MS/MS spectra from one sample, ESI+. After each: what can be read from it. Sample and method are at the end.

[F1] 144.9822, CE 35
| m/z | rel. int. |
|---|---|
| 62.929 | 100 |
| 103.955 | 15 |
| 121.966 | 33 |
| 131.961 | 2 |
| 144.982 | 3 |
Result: Likely inorganic or metal-containing ion. Confidence 0.80. RT 10.9 min.

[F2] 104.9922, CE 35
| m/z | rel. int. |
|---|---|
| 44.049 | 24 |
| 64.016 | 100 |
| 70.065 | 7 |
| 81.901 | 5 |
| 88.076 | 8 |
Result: No formula scored well. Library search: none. RT 11.0 min.

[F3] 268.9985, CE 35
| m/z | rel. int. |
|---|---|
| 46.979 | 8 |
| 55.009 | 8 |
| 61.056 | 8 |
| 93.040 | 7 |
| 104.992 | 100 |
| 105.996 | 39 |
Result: Probably not a sample metabolite as such: salt cluster ion, C6H9O6Na4+. This scan alone may not settle the call. Confidence 0.95. RT 10.8 min.

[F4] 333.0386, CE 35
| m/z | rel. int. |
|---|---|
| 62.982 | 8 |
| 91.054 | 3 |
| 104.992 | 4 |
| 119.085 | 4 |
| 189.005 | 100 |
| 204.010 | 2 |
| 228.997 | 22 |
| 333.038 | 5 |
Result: Candidate ion formulas, none certain: C11H13N2O8S+ 0.72. Top candidate: [M+H]+ of C11H12N2O8S. Assuming C11H13N2O8S+: assigned ions: 228.997 C8H5O8+, 119.085 C9H11+. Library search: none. RT 10.9 min.

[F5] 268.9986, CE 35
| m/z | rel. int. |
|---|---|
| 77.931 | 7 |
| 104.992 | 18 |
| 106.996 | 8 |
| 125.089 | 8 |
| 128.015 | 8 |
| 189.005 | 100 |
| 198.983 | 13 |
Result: Probably not a sample metabolite as such: salt cluster ion, C6H9O6Na4+. This scan alone may not settle the call. Confidence 0.95. RT 10.9 min.

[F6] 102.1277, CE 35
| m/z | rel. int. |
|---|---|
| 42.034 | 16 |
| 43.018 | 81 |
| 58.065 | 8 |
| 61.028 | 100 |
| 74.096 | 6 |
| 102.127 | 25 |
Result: Composition C6H16N+; not identified further. Some main peaks are unassigned, so the spectrum may be mixed. RT 10.9 min.

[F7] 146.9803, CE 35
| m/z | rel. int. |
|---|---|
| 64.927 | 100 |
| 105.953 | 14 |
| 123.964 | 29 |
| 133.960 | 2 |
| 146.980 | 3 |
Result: Likely inorganic or metal-containing ion. Confidence 0.80. RT 11.0 min.

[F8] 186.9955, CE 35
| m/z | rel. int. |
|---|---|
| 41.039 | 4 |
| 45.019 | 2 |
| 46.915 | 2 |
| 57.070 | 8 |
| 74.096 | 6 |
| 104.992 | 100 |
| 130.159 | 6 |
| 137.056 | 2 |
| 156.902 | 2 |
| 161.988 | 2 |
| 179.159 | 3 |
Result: No formula scored well. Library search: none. RT 11.0 min.

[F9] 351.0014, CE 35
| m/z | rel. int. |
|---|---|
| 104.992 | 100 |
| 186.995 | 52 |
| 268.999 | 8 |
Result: Probably not a sample metabolite as such: salt cluster ion, C8H12O8Na5+. Confidence 0.97. RT 10.8 min.

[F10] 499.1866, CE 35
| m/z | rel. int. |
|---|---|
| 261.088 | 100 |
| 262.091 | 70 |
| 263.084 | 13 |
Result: Best ion formula, uncertain: C16H36N4NaO8S2+. Confidence 0.89. RT 10.9 min.

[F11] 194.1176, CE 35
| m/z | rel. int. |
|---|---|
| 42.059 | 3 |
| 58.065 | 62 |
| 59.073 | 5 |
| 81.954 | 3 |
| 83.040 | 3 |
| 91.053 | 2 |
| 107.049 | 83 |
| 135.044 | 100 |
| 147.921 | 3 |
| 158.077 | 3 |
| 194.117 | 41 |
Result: Mass differences fit C3H9N to 135.044. Small ions: 107.049 C7H7O+, 58.065 C3H8N+. No formula scored well. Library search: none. RT 10.9 min.

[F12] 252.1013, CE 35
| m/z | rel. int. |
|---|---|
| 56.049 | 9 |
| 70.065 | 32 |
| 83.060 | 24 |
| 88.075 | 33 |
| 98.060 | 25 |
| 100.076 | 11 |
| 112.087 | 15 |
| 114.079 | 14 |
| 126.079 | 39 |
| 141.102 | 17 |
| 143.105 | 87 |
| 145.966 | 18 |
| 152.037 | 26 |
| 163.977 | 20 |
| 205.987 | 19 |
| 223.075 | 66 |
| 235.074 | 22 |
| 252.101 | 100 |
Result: Mass differences fit NH3 to 235.074. Candidate ion formulas, none certain: C8H18N3O4S+ 0.84. Top candidate: [M+H]+ of C8H17N3O4S. Assuming C8H18N3O4S+: fragment formulas: 235.074 C8H15N2O4S+, 223.075 C7H15N2O4S+, 152.037 C4H10NO3S+, 141.102 C7H13N2O+, 112.087 C5H10N3+, 100.076 C5H10NO+, 98.060 C5H8NO+, 88.075 C4H10NO+, 83.060 C4H7N2+, 70.065 C4H8N+, 56.049 C3H6N+. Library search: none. RT 11.0 min.

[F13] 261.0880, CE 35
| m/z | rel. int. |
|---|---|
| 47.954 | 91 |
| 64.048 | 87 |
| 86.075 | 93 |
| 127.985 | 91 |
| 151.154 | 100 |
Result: Composition C8H18N2NaO4S+; not identified further. This ion alone may not settle the call. Some main peaks are unassigned, so the spectrum may be mixed. RT 10.9 min.

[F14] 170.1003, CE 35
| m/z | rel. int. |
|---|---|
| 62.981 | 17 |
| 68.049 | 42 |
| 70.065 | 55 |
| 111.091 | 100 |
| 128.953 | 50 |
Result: Small ions: 70.065 C4H8N+, 68.049 C4H6N+. Often a marker: 70.065 (proline immonium); isomers are possible. No formula scored well. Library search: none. RT 10.8 min.

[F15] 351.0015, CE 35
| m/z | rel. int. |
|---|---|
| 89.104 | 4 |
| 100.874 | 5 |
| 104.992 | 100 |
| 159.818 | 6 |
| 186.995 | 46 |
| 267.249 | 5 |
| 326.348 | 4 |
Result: Probably not a sample metabolite as such: salt cluster ion, C8H12O8Na5+. This scan alone may not settle the call. Confidence 0.95. RT 10.9 min.

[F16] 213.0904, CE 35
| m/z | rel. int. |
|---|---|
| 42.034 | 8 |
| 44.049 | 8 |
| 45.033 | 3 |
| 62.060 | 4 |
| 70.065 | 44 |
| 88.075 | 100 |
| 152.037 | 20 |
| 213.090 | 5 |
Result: Likely 2-[2-(2-hydroxyethylamino)ethylamino]ethanesulfonic acid, O=S(=O)(O)CCNCCNCCO (C6H16N2O4S, [M+H]+). Confidence 0.75. RT 10.9 min.
Structure candidates for C6H16N2O4S [M+H]+, most likely first: 2-[2-(2-hydroxyethylamino)ethylamino]ethanesulfonic acid, O=S(=O)(O)CCNCCNCCO 0.75 | something else 0.25
Annotated peaks: 42.034: C2H4N+ | 44.049: C2H6N+ | 62.060: C2H8NO+ | 70.065: C4H8N+ | 88.075: C4H10NO+ (piece *CCNCCO) | 152.037: C4H10NO3S+ (piece *CCNCCS(=O)(=O)O) | 213.090: C6H17N2O4S+ precursor

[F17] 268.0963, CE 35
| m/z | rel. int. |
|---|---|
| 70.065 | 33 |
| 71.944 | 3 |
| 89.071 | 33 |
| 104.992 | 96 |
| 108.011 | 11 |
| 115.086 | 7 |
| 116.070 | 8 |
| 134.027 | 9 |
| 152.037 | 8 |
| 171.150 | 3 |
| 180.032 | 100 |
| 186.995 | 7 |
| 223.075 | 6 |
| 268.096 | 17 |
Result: Small ions: 116.070 C5H10NO2+, 115.086 C5H11N2O+, 89.071 C3H9N2O+, 70.065 C4H8N+. Often a marker: 70.065 (proline immonium); isomers are possible. No formula scored well. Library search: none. RT 10.9 min.

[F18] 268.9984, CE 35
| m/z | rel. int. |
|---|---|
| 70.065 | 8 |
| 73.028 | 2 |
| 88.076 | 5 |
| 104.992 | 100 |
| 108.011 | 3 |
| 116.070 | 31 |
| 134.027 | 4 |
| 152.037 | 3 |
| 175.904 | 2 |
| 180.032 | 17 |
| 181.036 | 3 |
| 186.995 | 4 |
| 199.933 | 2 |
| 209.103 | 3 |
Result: Probably not a sample metabolite as such: salt cluster ion, C6H9O6Na4+. Confidence 0.97. RT 10.9 min.

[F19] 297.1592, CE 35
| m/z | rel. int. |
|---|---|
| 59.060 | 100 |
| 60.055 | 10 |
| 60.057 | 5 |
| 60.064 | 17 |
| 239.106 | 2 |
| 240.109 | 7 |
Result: Small ions: 59.060 C2H7N2+. Candidate ion formulas, none certain: C18H21N2O2+ 0.14. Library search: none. RT 10.9 min.

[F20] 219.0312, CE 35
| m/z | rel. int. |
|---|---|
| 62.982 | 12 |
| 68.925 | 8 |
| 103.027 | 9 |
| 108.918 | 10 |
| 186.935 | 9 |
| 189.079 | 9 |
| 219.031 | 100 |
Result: Likely inorganic or metal-containing ion. Confidence 0.65. RT 10.9 min.

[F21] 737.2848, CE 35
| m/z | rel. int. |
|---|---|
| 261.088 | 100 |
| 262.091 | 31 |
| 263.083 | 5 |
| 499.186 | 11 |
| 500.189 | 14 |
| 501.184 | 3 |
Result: Candidate ion formulas, none certain: C26H50N4O18P+ 0.63. Assuming C26H50N4O18P+: assigned ions: 500.189 C19H35NO12P+, 261.088 C11H18O5P+. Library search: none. RT 10.9 min.

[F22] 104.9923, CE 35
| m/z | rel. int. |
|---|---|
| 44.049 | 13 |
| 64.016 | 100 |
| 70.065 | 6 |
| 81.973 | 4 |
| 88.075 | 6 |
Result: No formula scored well. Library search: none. RT 10.9 min.

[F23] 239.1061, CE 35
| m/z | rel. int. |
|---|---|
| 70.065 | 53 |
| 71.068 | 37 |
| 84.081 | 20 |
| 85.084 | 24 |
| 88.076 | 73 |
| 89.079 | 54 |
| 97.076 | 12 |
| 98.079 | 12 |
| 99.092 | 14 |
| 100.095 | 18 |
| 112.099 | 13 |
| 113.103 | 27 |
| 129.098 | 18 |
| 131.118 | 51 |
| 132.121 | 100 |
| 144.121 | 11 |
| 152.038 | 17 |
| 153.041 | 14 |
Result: Composition C8H19N2O4S+; not identified further. Some main peaks are unassigned, so the spectrum may be mixed. RT 10.9 min.

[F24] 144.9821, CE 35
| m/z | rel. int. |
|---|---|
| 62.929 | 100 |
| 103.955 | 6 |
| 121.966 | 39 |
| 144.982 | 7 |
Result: Likely inorganic or metal-containing ion. Confidence 0.80. RT 11.0 min.

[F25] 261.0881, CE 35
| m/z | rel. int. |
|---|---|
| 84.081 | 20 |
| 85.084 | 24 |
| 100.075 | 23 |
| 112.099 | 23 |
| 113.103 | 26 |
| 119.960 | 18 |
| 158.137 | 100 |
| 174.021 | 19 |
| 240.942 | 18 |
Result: Composition C8H18N2NaO4S+; not identified further. This ion alone may not settle the call. Some main peaks are unassigned, so the spectrum may be mixed. RT 10.9 min.

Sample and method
Source: Homo sapiens
Mass spectrometer: Thermo Orbitrap Fusion Lumos Tribrid
Study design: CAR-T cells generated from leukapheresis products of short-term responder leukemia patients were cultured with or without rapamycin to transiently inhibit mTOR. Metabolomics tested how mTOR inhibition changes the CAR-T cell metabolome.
This injection: treatment: untreated control; health: leukemia, short-term responder to CD19 CAR T therapy; material: CAR-T cells; method: HILIC positive mode; outcome: Short term responders
Project: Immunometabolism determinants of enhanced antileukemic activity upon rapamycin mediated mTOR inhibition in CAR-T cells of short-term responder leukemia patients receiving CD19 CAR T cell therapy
